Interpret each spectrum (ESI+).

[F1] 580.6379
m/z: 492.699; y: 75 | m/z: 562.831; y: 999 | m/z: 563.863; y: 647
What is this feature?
Tentative composition C39H82NO+. Retention time: 4449 s.

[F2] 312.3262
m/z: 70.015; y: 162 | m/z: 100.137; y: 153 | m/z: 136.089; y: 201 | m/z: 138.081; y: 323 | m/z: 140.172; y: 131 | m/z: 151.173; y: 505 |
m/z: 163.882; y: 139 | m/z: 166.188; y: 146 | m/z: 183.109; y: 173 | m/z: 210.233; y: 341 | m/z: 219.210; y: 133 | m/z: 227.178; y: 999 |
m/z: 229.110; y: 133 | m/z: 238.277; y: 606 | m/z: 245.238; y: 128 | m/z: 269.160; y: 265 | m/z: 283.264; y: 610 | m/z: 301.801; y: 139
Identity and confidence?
Tentative composition C20H42NO+. This scan alone may not settle the call. Some main peaks are unassigned, so the spectrum may be mixed. Retention time: 4972 s.

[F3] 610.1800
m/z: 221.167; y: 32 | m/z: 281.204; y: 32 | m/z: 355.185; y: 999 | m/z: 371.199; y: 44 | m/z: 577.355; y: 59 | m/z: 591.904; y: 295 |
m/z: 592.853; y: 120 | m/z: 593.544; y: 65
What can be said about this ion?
Likely siloxane background ion. This scan alone may not settle the call. Estimated probability 0.80. Retention time: 5378 s.

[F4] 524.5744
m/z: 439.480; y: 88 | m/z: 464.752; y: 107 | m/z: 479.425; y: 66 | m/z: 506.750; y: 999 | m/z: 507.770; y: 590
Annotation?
Tentative composition C35H74NO+. Retention time: 5280 s.

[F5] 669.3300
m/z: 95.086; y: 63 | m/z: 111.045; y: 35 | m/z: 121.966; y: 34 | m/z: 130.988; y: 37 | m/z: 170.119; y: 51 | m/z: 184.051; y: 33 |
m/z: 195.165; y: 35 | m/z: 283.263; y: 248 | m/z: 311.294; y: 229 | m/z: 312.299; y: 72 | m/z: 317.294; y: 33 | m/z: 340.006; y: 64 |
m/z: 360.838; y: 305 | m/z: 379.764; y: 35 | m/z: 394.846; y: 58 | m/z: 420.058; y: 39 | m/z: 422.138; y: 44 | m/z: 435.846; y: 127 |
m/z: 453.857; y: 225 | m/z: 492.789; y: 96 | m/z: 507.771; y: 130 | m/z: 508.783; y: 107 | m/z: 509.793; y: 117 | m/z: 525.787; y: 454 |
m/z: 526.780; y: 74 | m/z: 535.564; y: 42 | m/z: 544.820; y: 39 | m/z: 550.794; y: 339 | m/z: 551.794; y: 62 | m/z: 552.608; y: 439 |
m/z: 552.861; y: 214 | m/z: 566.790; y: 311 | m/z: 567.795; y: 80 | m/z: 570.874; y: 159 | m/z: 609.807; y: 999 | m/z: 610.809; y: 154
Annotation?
Fragments with one fitting formula: 170.119 C9H16NO2+, 95.086 C7H11+. No formula scored well. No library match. Retention time: 4874 s.

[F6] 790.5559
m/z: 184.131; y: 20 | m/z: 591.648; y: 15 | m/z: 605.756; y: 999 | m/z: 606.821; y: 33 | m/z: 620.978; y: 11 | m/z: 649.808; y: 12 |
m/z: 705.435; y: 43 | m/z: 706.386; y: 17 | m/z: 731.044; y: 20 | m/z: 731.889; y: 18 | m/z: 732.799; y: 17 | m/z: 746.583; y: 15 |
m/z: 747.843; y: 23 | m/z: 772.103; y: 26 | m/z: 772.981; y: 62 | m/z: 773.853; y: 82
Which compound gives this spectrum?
Ion formula C42H81NO10P+; adduct and structure open. This scan alone may not settle the call. Some main peaks are unassigned, so the spectrum may be mixed. Retention time: 5310 s.

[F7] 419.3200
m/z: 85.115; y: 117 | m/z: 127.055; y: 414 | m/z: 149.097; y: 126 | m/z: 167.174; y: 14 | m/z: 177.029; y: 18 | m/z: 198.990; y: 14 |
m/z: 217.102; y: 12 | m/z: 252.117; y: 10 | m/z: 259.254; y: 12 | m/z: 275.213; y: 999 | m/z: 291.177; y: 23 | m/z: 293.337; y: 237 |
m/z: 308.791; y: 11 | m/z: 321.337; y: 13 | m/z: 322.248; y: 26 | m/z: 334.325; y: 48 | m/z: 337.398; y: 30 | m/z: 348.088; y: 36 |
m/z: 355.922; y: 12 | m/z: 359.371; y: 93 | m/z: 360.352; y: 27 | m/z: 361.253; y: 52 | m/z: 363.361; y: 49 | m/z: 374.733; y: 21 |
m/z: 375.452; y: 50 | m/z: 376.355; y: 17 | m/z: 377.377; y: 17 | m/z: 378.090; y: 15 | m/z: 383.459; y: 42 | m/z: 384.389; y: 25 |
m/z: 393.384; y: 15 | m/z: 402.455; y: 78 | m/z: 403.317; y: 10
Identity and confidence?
Fragments with one fitting formula: 149.097 C10H13O+, 127.055 C10H7+. No formula scored well. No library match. Retention time: 5134 s.

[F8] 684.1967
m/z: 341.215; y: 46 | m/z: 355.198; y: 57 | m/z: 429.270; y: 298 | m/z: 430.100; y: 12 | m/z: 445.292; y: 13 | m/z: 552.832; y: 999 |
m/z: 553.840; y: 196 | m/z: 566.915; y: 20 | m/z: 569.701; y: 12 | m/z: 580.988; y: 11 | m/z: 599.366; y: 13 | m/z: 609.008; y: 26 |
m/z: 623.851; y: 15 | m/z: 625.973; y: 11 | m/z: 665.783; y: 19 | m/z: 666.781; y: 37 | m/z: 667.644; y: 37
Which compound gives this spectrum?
Likely siloxane background ion. This scan alone may not settle the call. Estimated probability 0.93. Retention time: 4839 s.

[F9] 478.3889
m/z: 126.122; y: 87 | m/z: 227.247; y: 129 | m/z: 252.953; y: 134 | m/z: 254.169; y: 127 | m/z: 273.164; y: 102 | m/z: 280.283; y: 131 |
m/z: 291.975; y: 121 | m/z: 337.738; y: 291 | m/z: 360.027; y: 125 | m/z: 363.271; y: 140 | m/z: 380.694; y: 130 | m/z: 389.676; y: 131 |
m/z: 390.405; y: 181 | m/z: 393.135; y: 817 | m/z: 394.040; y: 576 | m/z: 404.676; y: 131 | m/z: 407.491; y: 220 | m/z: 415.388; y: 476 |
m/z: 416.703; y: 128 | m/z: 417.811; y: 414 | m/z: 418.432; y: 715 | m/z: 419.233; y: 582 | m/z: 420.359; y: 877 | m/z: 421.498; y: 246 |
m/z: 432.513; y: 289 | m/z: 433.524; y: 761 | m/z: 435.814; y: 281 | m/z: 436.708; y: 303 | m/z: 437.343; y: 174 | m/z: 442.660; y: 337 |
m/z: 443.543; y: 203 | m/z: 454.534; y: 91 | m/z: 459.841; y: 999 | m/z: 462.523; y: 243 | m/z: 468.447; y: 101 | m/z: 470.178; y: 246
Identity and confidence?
Tentative composition C29H52NO4+. Retention time: 4891 s.

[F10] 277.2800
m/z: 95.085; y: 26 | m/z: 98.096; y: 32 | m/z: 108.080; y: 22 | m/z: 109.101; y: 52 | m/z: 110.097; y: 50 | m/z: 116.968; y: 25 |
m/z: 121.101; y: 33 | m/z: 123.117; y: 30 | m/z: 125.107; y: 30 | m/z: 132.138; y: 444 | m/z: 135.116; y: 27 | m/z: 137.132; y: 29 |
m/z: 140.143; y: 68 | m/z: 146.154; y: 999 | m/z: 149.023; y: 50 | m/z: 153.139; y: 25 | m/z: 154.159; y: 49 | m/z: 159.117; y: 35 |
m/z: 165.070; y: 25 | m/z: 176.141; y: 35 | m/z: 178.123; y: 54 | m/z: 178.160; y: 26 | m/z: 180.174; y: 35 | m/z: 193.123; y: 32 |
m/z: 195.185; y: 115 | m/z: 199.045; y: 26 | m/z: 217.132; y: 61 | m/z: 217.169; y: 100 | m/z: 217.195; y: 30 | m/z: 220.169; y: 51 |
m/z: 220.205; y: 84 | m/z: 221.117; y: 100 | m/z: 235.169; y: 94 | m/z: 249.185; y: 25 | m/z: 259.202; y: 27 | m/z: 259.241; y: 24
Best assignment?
No formula scored well. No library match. Retention time: 5273 s.

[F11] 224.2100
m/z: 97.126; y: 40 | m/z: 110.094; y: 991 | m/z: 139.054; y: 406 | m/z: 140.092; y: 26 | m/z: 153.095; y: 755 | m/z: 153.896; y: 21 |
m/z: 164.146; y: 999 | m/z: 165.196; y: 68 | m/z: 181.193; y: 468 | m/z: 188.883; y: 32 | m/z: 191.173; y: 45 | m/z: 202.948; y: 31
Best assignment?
Ion formula C13H26N3+; adduct and structure open. This scan alone may not settle the call. Some main peaks are unassigned, so the spectrum may be mixed. Retention time: 4831 s.

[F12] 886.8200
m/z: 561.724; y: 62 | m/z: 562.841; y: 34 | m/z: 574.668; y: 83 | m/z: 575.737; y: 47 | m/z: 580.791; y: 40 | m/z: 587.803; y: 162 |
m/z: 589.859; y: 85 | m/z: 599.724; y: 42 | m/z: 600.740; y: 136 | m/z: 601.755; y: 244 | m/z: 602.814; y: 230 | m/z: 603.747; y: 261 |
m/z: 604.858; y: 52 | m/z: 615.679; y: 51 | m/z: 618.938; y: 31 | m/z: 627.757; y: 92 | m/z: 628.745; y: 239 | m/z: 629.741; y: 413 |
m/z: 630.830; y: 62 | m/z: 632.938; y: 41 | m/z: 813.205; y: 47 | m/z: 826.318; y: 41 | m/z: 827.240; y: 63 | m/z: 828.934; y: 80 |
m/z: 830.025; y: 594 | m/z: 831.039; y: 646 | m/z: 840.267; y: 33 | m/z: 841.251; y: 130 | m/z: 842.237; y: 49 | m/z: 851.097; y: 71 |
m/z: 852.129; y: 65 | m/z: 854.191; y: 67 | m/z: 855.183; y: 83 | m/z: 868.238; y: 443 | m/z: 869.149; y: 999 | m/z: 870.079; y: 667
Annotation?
Tentative composition C57H108NO5+. This ion alone may not settle the call. Retention time: 4326 s.

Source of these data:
Organism or sample type: Homo sapiens
Acquired on: LTQ Orbitrap Velos
Time: 12 h
Method: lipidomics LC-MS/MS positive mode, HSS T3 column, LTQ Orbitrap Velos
Material: primary human airway epithelial cells
Treatment: mock infection
Project: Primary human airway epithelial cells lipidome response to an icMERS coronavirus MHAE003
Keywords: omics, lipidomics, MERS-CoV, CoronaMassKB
